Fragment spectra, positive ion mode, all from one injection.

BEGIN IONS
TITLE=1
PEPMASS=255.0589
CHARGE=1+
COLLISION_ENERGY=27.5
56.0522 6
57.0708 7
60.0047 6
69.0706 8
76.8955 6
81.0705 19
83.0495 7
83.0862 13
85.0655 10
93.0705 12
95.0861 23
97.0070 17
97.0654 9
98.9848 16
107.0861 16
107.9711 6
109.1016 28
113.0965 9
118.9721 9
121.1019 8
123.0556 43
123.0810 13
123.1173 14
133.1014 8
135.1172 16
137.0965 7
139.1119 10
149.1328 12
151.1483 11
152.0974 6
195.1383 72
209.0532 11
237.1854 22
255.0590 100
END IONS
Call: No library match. No confident formula. Neutral losses: CH2O2 to 209.0532. Low-mass fragments fit 123.0556 C6H7N2O+. Retention time: 32.7 min.

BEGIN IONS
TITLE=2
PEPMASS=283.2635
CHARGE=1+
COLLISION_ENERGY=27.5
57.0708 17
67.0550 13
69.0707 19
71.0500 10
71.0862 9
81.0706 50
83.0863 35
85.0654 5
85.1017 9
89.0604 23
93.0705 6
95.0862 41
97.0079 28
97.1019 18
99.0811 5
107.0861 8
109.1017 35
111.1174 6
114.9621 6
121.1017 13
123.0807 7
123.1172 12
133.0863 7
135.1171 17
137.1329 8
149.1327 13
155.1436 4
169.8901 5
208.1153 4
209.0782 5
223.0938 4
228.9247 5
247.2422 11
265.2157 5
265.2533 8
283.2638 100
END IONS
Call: Ion C18H35O2+, likely [M+H]+ of C18H34O2; structure open. Estimated probability 0.79. The spectrum may be mixed. Retention time: 32.7 min.
Peaks: 57.0708: C4H9+; 67.0550: C5H7+; 69.0707: C5H9+; 71.0500: C4H7O+; 71.0862: C5H11+; 81.0706: C6H9+; 83.0863: C6H11+; 85.0654: C5H9O+; 85.1017: C6H13+; 93.0705: C7H9+; 95.0862: C7H11+; 97.1019: C7H13+; 99.0811: C6H11O+; 107.0861: C8H11+; 109.1017: C8H13+; 111.1174: C8H15+; 121.1017: C9H13+; 123.0807: C8H11O+; 123.1172: C9H15+; 135.1171: C10H15+; 137.1329: C10H17+; 149.1327: C11H17+; 155.1436: C10H19O+; 247.2422: C18H31+ (2 H2O lost); 265.2533: C18H33O+ (H2O lost); 283.2638: C18H35O2+ precursor

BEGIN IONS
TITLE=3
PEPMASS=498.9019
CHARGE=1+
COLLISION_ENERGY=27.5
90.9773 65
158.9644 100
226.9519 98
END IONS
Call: Reads as salt cluster ion (C7H3O10F6Na6+). Estimated probability 0.96. Retention time: 32.8 min.

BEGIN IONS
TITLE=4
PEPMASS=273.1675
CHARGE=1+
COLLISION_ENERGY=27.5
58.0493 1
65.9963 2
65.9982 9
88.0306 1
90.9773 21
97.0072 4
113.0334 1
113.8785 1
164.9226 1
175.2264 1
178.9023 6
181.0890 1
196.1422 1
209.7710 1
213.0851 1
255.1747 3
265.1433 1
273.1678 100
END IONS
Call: The ion is C12H26NaO5+. This ion alone may not settle the call. Retention time: 32.8 min.

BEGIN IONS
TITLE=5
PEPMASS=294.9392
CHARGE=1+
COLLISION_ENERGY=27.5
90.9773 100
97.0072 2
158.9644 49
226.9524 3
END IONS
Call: Reads as inorganic or metal-containing ion. Estimated probability 0.80. Retention time: 32.8 min.

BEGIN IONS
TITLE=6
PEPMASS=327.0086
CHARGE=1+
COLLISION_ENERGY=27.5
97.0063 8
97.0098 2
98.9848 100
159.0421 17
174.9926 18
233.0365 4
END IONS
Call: Ion formula probably C9H19Cl3O4P+. Retention time: 32.8 min.

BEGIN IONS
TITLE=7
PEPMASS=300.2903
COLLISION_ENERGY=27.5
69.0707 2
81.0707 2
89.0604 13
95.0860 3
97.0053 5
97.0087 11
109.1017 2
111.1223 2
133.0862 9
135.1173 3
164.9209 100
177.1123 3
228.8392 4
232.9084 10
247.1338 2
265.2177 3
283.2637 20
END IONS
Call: Ion formula probably C18H38NO2+. Much of the strong signal is not assigned to this ion. The spectrum may be mixed. Retention time: 32.8 min.

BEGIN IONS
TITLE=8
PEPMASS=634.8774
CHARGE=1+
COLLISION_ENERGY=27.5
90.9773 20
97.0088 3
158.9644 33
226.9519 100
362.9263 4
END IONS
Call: Reads as inorganic or metal-containing ion. Estimated probability 0.80. Retention time: 32.9 min.

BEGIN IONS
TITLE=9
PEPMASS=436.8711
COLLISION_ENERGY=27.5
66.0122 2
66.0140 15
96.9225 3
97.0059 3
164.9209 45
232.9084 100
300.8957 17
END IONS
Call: Reads as inorganic or metal-containing ion. Estimated probability 0.80. Retention time: 32.9 min.

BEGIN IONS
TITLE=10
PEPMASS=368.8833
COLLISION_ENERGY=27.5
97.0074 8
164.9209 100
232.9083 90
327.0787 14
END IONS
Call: Reads as inorganic or metal-containing ion. Estimated probability 0.80. Retention time: 32.9 min.

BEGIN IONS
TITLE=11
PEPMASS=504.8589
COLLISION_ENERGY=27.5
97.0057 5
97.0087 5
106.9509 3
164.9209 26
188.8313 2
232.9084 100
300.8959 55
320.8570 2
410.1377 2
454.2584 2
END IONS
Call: Reads as inorganic or metal-containing ion. Estimated probability 0.80. Retention time: 32.9 min.

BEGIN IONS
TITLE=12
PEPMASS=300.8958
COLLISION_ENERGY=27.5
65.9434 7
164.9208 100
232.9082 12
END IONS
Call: Reads as inorganic or metal-containing ion. This scan alone may not settle the call. Estimated probability 0.78. The spectrum may be mixed. Retention time: 32.9 min.

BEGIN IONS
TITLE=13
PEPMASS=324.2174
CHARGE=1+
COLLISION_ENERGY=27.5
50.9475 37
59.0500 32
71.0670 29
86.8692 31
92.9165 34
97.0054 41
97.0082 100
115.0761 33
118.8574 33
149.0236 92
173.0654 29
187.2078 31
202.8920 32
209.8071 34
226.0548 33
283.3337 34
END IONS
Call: Ion formula probably C18H30NO4+. This scan alone may not settle the call. Much of the strong signal is not assigned to this ion. Retention time: 32.9 min.

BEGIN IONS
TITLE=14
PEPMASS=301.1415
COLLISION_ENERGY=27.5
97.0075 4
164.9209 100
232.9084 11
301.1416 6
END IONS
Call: The ion is C16H22NaO4+. This ion alone may not settle the call. Much of the strong signal is not assigned to this ion. The spectrum may be mixed. Retention time: 32.9 min.

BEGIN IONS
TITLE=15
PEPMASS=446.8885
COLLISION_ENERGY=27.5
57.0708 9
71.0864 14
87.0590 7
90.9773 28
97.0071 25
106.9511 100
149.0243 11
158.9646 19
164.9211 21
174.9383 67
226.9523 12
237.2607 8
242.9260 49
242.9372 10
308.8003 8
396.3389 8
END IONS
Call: Reads as inorganic or metal-containing ion. Estimated probability 0.80. Retention time: 32.9 min.

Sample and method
Sample origin: Homo sapiens
Mass spectrometer: Thermo Q Exactive Orbitrap
Treatment: adipogenic differentiation cocktail
Time: day 0
Strain: TERT-hWA
Method: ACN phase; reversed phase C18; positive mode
Extract: ACN phase
Material: Adipocyte spheroids
Data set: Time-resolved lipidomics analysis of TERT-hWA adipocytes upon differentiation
